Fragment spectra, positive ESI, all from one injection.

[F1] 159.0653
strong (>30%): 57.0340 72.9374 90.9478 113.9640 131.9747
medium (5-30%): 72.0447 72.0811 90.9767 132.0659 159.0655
Best ion formula, uncertain: C7H11O4+. This scan alone may not settle the call. Much of the strong signal is not assigned to this ion. It comes off at 96 s.

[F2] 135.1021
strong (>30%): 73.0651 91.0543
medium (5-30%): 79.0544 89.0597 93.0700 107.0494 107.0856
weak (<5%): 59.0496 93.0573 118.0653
[M+H]+ of C6H14O3; a weak lead is 2-(2-Ethoxyethoxy)ethanol, CCOCCOCCO or something close to it. Likely class: Organooxygen compounds. It comes off at 96 s.
Assigned peaks: 73.0651: C4H9O+ (loss of C2H6O2); 89.0597: C4H9O2+ (loss of C2H6O)
Chance of each structure for C6H14O3 [M+H]+: 2-(2-Ethoxyethoxy)ethanol, CCOCCOCCO, p=0.49; not listed, p=0.51

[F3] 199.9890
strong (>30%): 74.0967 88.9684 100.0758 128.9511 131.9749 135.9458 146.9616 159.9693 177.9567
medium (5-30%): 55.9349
Reads as inorganic or metal-containing ion. It comes off at 96 s.

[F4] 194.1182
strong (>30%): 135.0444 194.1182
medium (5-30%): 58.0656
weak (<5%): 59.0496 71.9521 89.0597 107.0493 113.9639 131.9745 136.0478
Likely formula C11H16NO2 ([M]+, ion C11H16NO2+). It comes off at 98 s.
Assigned peaks: 58.0656: C3H8N+; 59.0496: C3H7O+; 135.0444: C8H7O2+ (loss of C3H9N); 194.1182: C11H16NO2+ (precursor)
Chance of each structure for C11H16NO2 [M]+: (4-carboxyphenyl)methyl-trimethylazanium, C[N+](C)(C)Cc1ccc(C(=O)O)cc1, p=0.55; (3-carboxyphenyl)methyl-trimethylazanium, C[N+](C)(C)Cc1cccc(C(=O)O)c1, p=0.06; not listed, p=0.39

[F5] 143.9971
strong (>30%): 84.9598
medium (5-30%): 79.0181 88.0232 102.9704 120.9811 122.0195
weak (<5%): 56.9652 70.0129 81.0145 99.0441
Reads as inorganic or metal-containing ion. This scan alone may not settle the call. It comes off at 99 s.

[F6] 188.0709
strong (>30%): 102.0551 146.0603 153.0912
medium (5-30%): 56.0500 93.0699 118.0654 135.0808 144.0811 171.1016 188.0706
Composition C11H10NO2+; not identified further. It comes off at 99 s.

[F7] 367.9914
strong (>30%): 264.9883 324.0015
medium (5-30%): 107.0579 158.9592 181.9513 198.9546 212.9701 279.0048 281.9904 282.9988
Reads as iron adduct ion (FeC9H14NO11+). It comes off at 101 s.

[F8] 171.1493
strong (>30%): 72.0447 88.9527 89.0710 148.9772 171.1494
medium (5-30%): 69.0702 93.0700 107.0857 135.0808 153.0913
Composition C9H19N2O+; not identified further. It comes off at 102 s.

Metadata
Species: Mus musculus
Acquired on: Q Exactive
Sample: material: blood plasma; time: 10 weeks
Study: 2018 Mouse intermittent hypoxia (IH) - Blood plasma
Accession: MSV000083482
